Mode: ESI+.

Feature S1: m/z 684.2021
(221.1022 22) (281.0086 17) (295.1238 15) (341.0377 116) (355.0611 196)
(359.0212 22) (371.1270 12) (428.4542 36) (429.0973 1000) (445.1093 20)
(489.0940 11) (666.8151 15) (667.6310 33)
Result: Likely siloxane background ion. A better scan would help confirm this. Observed at 2987 s.

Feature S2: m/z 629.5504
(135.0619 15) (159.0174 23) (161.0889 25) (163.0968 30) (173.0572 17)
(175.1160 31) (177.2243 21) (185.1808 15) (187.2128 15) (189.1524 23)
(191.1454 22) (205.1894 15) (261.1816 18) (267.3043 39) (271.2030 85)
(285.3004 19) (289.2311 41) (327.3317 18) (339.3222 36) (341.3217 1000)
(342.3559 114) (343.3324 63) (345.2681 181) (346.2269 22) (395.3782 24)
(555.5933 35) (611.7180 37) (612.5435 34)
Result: Best ion formula, uncertain: C41H73O4+. Observed at 3136 s.

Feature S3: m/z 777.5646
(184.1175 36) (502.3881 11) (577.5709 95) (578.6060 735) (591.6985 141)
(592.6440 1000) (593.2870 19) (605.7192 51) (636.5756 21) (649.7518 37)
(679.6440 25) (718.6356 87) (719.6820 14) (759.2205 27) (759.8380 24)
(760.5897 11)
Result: Best ion formula, uncertain: C42H82O10P+. This ion alone may not settle the call. Much of the strong signal is not assigned to this ion. Observed at 3213 s.

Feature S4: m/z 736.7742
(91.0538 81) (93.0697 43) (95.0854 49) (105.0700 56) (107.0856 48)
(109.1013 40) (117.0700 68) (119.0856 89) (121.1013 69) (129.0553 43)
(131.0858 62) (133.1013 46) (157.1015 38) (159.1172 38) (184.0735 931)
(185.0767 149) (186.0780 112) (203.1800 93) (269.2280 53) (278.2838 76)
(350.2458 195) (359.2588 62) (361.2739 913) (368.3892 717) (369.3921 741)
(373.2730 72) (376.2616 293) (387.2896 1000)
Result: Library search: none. No confident formula. Fragments with one fitting formula: 131.0858 C10H11+, 121.1013 C9H13+, 119.0856 C9H11+, 117.0700 C9H9+, 105.0700 C8H9+, 91.0538 C7H7+. Observed at 3255 s.

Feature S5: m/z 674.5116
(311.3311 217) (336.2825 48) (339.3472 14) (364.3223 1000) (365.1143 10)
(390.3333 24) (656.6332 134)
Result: Likely the lipid PE 32:0 (C37H74NO8P, [M+H-H2O]+). Observed at 3295 s.

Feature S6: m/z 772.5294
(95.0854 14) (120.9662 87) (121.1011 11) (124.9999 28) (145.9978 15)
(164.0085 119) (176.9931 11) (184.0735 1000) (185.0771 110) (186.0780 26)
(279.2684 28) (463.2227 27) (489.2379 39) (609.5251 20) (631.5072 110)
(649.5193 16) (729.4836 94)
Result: Best ion formula, uncertain: C43H76NNaO7P+. Class: Glycerophospholipids. Observed at 3349 s.

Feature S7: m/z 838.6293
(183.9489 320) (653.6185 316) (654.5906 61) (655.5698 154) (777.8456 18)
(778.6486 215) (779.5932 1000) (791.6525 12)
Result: A weak lead: PC 38:1, C46H90NO8P, [M+Na]+. Observed at 3566 s.

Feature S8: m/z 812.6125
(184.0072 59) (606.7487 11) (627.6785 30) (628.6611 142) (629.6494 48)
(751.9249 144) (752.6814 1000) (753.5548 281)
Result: Best ion formula, uncertain: C46H87NO8P+. A better scan would help confirm this. Much of the strong signal is not assigned to this ion. Observed at 3574 s.

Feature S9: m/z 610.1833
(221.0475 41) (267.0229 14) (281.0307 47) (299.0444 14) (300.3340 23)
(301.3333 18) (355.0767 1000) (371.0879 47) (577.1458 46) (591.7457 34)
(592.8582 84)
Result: Likely siloxane background ion. A better scan would help confirm this. Observed at 4122 s.

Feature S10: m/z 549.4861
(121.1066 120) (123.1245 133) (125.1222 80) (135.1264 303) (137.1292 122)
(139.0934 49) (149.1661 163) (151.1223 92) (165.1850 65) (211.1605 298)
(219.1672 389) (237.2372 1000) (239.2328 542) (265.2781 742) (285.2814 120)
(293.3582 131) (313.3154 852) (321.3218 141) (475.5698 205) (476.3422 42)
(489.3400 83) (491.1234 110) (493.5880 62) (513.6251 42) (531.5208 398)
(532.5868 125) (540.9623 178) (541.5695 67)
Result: The ion is C35H65O4+. A better scan would help confirm this. Observed at 4350 s.

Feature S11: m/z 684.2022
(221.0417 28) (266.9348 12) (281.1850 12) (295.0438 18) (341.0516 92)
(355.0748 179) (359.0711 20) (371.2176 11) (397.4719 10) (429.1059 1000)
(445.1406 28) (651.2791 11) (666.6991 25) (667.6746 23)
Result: Likely siloxane background ion. A better scan would help confirm this. Observed at 4430 s.

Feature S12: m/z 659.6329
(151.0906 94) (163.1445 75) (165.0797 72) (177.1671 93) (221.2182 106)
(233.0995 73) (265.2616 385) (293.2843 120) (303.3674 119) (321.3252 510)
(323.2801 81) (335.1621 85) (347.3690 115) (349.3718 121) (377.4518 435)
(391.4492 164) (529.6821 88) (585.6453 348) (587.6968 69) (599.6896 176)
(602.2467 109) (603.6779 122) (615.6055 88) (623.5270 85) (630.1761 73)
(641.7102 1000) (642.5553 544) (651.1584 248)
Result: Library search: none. No confident formula. Fragments with one fitting formula: 163.1445 C7H19N2O2+. Observed at 4438 s.

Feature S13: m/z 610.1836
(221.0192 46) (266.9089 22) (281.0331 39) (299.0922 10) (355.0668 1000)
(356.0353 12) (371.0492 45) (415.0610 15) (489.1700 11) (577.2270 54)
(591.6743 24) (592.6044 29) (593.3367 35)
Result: Likely siloxane background ion. A better scan would help confirm this. Observed at 4651 s.

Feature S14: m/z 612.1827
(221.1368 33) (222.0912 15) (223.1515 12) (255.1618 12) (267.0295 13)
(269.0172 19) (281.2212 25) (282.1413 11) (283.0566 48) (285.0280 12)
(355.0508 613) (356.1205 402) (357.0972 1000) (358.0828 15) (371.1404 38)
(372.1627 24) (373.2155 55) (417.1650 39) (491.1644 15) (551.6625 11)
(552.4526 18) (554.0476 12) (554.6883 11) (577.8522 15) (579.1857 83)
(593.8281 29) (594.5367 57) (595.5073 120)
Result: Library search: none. Tentative formulas, best first: C29H30N3O12+ 0.10. Observed at 4694 s.

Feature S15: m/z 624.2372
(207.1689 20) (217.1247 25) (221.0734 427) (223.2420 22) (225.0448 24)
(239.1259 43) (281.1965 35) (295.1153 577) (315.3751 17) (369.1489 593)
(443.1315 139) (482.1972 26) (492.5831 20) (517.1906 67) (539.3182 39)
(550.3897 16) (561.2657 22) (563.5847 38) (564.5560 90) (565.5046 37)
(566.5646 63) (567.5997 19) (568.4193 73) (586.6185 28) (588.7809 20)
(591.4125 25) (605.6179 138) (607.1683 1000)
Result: Likely siloxane background ion. A better scan would help confirm this. Observed at 4828 s.

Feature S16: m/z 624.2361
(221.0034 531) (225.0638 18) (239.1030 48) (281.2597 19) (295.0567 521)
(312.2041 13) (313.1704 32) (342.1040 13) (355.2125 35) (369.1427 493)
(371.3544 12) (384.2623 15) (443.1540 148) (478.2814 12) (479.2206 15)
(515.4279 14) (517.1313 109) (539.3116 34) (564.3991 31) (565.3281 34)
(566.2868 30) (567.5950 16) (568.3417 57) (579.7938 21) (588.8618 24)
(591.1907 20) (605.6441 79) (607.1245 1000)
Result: Likely siloxane background ion. A better scan would help confirm this. Observed at 4888 s.

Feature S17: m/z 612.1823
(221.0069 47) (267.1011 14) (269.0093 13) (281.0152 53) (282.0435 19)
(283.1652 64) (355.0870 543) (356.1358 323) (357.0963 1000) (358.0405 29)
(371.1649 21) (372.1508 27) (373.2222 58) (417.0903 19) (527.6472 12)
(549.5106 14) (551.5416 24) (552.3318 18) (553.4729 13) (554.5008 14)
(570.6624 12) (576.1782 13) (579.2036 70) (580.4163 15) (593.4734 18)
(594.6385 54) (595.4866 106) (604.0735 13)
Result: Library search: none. Tentative formulas, best first: C29H30N3O12+ 0.09. Observed at 5061 s.

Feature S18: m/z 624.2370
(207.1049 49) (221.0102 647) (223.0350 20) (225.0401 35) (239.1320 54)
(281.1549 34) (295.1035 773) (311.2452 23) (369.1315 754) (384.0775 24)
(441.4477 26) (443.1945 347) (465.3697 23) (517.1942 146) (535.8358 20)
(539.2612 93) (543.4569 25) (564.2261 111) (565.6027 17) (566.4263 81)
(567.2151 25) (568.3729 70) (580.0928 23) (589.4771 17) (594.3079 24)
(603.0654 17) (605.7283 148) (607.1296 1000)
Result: Likely siloxane background ion. A better scan would help confirm this. Observed at 5072 s.

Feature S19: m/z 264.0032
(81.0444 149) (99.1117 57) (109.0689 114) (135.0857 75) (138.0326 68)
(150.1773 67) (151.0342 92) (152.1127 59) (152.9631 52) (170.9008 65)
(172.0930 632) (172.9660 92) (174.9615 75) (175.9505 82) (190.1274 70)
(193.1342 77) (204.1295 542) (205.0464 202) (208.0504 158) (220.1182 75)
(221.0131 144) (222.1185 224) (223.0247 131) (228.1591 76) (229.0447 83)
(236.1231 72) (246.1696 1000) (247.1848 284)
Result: Best ion formula, uncertain: C4H12NO8P2+. Much of the strong signal is not assigned to this ion. Observed at 5075 s.

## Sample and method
Sample origin: Homo sapiens
Instrument: LTQ Orbitrap Velos
Run details: method: lipidomics, positive mode; material: Calu-3 2B4 cells; treatment: MERS-CoV delta16 mutant infection; time: 0 hours
Title: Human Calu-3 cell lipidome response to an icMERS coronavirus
